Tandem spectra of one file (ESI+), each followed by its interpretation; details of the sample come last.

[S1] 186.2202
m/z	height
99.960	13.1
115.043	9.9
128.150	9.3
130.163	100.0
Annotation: Ion formula C12H28N+; adduct and structure open. Some main peaks are unassigned, so the spectrum may be mixed. Elutes at 7.9 min.

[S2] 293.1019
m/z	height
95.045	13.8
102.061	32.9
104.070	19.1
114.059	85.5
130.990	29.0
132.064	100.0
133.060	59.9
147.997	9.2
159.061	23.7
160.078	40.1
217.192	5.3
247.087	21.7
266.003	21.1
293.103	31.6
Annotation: By mass alone: 104.070 C4H10NO2+. No formula scored well. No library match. Elutes at 8.0 min.

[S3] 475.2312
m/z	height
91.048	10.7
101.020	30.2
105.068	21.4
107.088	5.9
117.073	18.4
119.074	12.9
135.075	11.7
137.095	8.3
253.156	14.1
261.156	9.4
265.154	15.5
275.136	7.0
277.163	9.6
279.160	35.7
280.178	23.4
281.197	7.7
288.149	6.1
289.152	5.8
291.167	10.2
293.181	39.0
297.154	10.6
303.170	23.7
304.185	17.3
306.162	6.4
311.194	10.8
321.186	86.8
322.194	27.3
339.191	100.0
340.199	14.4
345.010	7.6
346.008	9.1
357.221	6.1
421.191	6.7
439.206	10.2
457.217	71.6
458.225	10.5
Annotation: Ion formula probably C26H35O8+. A better scan would help confirm this. Some main peaks are unassigned, so the spectrum may be mixed. Elutes at 8.0 min.

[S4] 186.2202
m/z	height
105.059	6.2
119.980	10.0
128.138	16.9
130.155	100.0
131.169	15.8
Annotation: Ion formula C12H28N+; adduct and structure open. A better scan would help confirm this. Some main peaks are unassigned, so the spectrum may be mixed. Elutes at 8.0 min.

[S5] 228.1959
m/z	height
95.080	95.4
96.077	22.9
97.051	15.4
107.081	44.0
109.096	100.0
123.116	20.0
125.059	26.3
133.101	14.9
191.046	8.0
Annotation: By mass alone: 123.116 C9H15+. No formula scored well. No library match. Elutes at 8.1 min.

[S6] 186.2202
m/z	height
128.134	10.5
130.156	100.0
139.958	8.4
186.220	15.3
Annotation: Ion formula C12H28N+; adduct and structure open. Some main peaks are unassigned, so the spectrum may be mixed. Elutes at 8.1 min.

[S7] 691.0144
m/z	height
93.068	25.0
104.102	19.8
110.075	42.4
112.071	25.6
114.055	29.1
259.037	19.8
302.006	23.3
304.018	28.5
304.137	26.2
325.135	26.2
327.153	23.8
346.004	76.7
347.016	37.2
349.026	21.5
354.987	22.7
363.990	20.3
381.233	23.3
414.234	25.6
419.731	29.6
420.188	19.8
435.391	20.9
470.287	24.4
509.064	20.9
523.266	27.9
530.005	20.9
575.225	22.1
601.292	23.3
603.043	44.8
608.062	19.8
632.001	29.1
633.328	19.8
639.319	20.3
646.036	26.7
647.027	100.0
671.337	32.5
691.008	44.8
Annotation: Neutral losses: CO2 to 647.027. By mass alone: 114.055 C5H8NO2+. No formula scored well. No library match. Elutes at 8.3 min.

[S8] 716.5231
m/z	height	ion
95.082	5.2
110.065	4.2
313.259	5.5
575.499	100.0	C37H67O4+
576.506	34.3	C33H71NO4P+
577.506	17.1
670.006	4.4
Annotation: Tentatively the lipid PE 34:2 (C39H74NO8P, [M+H]+). A better scan would help confirm this. Elutes at 8.4 min.

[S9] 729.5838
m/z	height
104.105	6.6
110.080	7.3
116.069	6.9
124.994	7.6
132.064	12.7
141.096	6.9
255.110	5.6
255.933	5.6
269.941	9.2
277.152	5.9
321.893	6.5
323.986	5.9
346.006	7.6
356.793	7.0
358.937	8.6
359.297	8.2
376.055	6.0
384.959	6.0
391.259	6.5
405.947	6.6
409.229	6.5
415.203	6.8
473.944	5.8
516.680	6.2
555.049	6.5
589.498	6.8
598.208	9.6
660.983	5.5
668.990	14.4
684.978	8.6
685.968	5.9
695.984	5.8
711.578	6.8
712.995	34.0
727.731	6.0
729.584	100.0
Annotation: Neutral losses: H2O to 711.578. By mass alone: 132.064 C5H10NO3+. No formula scored well. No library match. Elutes at 8.5 min.

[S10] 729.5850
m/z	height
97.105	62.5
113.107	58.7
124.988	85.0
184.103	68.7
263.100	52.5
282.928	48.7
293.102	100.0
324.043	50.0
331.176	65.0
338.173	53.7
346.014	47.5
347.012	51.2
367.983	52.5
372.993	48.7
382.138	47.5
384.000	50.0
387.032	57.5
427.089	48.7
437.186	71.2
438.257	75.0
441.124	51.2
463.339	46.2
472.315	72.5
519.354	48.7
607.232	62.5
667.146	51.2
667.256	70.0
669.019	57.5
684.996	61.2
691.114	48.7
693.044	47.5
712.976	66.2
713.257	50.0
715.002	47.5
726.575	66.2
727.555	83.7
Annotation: Ion formula probably C41H82N2O6P+. A better scan would help confirm this. Elutes at 8.5 min.

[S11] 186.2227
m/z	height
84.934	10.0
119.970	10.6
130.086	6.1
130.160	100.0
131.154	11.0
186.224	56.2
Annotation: Neutral losses: C4H8 to 130.160. No formula scored well. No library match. Elutes at 8.6 min.

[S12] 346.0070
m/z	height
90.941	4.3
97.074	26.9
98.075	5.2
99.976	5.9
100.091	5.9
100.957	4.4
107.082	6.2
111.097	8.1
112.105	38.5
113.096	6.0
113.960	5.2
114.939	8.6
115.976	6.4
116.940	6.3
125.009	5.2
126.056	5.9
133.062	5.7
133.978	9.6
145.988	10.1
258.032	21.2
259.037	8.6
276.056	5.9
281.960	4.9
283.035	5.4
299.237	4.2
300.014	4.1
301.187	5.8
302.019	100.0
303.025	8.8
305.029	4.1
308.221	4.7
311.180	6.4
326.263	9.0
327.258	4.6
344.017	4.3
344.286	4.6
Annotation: Neutral losses: CO2 to 302.019. By mass alone: 113.096 C7H13O+. No formula scored well. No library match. Elutes at 8.6 min.

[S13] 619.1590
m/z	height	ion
346.007	9.8
347.012	2.4
498.141	14.5
499.156	11.3
500.158	3.1
501.138	55.0
502.142	17.9
515.159	4.9
557.156	5.7	C26H30NaO12+ (CH2O3 lost)
558.158	7.0	C24H30O15+•
559.162	5.5
560.148	26.9
561.156	9.0
616.181	15.3
617.176	30.3
619.165	100.0	C27H32NaO15+ (precursor)
Annotation: Ion formula probably C27H32NaO15+. A better scan would help confirm this. Elutes at 8.6 min.

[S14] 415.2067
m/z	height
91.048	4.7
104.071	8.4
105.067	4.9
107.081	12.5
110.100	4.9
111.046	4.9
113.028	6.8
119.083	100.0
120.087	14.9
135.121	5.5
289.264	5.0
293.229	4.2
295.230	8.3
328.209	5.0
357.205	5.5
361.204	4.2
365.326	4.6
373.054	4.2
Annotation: Ion formula probably C24H31O6+. A better scan would help confirm this. Some main peaks are unassigned, so the spectrum may be mixed. Elutes at 8.7 min.

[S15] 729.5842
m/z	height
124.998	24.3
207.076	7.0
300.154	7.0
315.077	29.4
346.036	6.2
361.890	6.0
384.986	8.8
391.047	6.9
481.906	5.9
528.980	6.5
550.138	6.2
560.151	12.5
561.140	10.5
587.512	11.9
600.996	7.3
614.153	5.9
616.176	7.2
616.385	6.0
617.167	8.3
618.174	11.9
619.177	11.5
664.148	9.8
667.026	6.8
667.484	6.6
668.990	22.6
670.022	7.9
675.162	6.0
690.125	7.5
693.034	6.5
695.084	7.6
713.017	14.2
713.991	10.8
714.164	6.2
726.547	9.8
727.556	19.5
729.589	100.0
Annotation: Ion formula probably C41H82N2O6P+. Elutes at 8.8 min.

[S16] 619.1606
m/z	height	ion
346.006	2.2
486.096	2.2
488.138	1.8
497.132	1.8
498.149	6.8
499.150	9.0
500.141	6.5
501.136	39.5
502.141	18.7
503.142	2.4
505.106	1.8
515.152	2.9
516.169	1.8
557.157	2.1	C26H30NaO12+ (CH2O3 lost)
558.164	2.3
559.159	3.7
560.151	17.8
561.150	10.9
562.147	2.2
601.161	2.3
616.180	10.6
617.162	12.9
617.394	1.7
619.165	100.0	C27H32NaO15+ (precursor)
Annotation: Ion formula probably C27H32NaO15+. Elutes at 8.8 min.

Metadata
Organism: Homo sapiens
Acquired on: micrOTOF-Q II
Study design: Metabolomics and lipidomics of cells infected with SARS-CoV-2 to find biomarkers of the inflammatory condition.
This injection: method: HPLC-MS, micrOTOF-Q II
Data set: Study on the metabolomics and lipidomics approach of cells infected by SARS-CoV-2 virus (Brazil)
